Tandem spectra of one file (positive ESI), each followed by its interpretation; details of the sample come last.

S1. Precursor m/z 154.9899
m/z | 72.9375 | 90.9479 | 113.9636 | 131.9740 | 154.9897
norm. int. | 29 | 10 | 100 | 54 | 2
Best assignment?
Likely inorganic or metal-containing ion. Confidence 0.80. Elutes at 4.1 min.

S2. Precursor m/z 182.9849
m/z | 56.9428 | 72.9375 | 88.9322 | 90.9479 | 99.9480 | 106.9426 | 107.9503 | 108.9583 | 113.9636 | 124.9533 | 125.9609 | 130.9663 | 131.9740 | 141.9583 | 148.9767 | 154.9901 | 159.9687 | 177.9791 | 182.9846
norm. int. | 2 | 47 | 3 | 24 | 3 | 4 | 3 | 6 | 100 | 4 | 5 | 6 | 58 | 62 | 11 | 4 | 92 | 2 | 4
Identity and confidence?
Likely inorganic or metal-containing ion. Confidence 0.80. Elutes at 4.2 min.

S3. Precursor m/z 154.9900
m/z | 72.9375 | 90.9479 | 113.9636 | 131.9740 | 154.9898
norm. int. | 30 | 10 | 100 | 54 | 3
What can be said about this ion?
Likely inorganic or metal-containing ion. Confidence 0.80. Elutes at 4.5 min.

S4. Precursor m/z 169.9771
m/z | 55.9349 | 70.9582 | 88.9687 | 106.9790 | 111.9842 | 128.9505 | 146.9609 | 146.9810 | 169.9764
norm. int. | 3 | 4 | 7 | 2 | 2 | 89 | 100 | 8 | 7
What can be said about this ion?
Likely inorganic or metal-containing ion. Confidence 0.80. Elutes at 4.5 min.

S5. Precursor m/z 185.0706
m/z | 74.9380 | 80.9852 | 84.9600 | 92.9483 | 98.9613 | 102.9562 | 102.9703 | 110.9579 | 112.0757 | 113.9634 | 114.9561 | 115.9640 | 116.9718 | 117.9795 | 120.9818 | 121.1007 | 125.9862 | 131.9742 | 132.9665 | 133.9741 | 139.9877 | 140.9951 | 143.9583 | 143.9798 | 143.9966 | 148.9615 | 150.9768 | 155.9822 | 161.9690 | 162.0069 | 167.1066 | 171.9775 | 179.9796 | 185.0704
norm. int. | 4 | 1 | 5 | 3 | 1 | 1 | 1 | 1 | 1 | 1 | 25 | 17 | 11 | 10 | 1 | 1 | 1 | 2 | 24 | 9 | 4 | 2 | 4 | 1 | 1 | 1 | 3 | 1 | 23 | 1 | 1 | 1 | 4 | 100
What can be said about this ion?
Ion formula probably C11H9N2O+. May be an in-source fragment. Much of the strong signal is not assigned to this ion. Elutes at 4.6 min.

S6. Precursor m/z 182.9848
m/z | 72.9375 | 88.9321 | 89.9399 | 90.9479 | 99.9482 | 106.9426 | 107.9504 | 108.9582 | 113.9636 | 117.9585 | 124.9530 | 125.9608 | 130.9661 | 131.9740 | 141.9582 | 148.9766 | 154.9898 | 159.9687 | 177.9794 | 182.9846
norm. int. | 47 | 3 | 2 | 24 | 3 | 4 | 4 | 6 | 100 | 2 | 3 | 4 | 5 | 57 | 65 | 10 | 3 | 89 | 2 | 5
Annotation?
Likely inorganic or metal-containing ion. Confidence 0.80. Elutes at 4.6 min.

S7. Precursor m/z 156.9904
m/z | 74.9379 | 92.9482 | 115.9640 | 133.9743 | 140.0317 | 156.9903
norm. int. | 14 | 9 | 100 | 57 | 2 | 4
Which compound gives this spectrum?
Likely inorganic or metal-containing ion. Confidence 0.80. Elutes at 4.6 min.

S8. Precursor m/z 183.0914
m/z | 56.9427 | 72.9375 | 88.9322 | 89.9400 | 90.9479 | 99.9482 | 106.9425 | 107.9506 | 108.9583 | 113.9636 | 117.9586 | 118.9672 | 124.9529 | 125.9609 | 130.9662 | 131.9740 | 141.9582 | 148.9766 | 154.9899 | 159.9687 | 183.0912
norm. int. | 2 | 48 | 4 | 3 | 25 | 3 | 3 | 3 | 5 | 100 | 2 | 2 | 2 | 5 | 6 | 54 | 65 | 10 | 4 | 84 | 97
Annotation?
Likely inorganic or metal-containing ion. Confidence 0.80. Elutes at 4.7 min.

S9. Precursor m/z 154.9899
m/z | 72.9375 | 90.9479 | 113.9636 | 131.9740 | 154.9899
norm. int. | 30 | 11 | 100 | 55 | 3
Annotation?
Likely inorganic or metal-containing ion. Confidence 0.80. Elutes at 4.9 min.

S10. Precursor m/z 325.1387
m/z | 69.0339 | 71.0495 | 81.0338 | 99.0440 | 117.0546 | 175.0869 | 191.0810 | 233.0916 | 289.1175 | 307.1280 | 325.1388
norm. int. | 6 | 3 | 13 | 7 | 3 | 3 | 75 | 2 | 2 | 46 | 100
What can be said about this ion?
Likely Quinoxalinedione + 2Methyl +, Cc1cc2[nH]c(=O)c(=O)n(CC(O)C(O)C(O)CO)c2cc1C (C15H20N2O6, [M+H]+). Confidence 0.84. Elutes at 5.1 min.
Fragment ions: m/z 69.0339 C4H5O+; m/z 71.0495 C4H7O+; m/z 81.0338 C5H5O+; m/z 99.0440 C5H7O2+; m/z 175.0869 C10H11N2O+; m/z 191.0810 C10H11N2O2+ (*n1c(=O)c(=O)[nH]c2cc(C)c(C)cc21); m/z 307.1280 C15H19N2O5+ loss of H2O; m/z 325.1388 precursor
Chance of each structure for C15H20N2O6 [M+H]+: Quinoxalinedione + 2Methyl +, Cc1cc2[nH]c(=O)c(=O)n(CC(O)C(O)C(O)CO)c2cc1C, p=0.84; none of these, p=0.16

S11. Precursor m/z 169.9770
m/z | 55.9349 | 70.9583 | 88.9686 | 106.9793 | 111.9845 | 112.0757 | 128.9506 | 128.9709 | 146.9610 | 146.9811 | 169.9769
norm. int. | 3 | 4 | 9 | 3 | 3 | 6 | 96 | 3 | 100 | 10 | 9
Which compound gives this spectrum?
Likely inorganic or metal-containing ion. Confidence 0.80. Elutes at 5.1 min.

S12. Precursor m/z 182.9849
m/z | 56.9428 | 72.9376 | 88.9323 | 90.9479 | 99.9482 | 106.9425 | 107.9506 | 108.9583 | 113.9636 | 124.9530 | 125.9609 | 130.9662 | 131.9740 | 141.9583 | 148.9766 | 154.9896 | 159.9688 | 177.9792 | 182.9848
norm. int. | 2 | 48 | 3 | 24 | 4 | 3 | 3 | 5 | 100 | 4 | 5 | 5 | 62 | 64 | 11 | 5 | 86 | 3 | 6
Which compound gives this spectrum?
Likely inorganic or metal-containing ion. Confidence 0.80. Elutes at 5.1 min.

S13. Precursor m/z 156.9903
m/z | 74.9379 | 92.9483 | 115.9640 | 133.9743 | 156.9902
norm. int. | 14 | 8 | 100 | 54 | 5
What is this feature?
Likely inorganic or metal-containing ion. Confidence 0.80. Elutes at 5.2 min.

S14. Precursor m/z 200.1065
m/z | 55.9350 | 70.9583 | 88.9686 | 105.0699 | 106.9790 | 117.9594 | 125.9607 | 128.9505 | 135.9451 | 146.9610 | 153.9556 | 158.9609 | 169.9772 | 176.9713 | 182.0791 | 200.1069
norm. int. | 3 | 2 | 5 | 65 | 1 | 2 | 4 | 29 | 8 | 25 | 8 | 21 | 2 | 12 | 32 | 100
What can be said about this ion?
Ion formula probably C13H14NO+. Elutes at 5.3 min.

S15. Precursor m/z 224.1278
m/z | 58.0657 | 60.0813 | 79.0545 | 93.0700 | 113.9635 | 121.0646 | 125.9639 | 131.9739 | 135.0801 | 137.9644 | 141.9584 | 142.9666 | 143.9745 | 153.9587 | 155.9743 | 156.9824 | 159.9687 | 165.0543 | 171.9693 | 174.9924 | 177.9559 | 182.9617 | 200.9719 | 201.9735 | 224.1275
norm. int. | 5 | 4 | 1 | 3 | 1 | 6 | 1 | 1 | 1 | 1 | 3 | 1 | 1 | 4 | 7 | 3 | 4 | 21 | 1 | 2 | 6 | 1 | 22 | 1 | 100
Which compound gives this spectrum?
Ion formula probably C12H18NO3+. Elutes at 5.4 min.

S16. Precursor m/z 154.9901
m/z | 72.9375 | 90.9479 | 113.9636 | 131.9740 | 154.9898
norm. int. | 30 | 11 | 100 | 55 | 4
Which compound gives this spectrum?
Likely inorganic or metal-containing ion. Confidence 0.80. Elutes at 5.6 min.

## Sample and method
Organism or sample type: Solanum asperum
Mass spectrometer: Q Exactive Plus
Preparation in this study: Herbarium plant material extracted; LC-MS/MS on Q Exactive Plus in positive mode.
Material: herbarium plant specimen
Method: positive mode, Q Exactive Plus
Study: RFA Herbarium Solanum samples 2018
Keywords: Solanum, Herbarium
Accession: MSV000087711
